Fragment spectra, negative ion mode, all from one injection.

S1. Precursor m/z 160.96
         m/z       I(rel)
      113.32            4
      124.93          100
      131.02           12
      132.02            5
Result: Tentative composition C6H3Cl2O-. The call may need more than this one scan. Eluted at 60.1 min. Collision energy 35.

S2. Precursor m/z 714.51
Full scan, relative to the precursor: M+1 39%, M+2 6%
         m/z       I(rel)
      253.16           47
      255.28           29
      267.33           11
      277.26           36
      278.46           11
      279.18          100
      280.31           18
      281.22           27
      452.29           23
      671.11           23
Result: Tentative composition C39H73NO8P-. The call may need more than this one scan. Eluted at 64.7 min. Collision energy 35.

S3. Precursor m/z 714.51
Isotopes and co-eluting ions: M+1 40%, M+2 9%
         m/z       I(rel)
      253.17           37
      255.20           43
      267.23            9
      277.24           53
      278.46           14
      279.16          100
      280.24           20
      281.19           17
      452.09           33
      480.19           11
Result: Tentative composition C39H73NO8P-. The call may need more than this one scan. Eluted at 68.9 min. Collision energy 35.

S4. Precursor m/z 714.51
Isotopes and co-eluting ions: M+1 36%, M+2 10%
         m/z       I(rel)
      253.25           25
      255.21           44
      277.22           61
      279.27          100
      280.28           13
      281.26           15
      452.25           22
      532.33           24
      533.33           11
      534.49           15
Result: Tentative composition C39H73NO8P-. The call may need more than this one scan. Eluted at 72.8 min. Collision energy 35.

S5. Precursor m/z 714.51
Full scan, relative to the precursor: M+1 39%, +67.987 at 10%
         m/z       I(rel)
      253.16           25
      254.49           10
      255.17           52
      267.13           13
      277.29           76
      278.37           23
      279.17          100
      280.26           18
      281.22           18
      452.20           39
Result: Tentative composition C39H73NO8P-. The call may need more than this one scan. Eluted at 74.4 min. Collision energy 35.

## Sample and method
MS platform: Thermo Scientific LTQ FT
Repository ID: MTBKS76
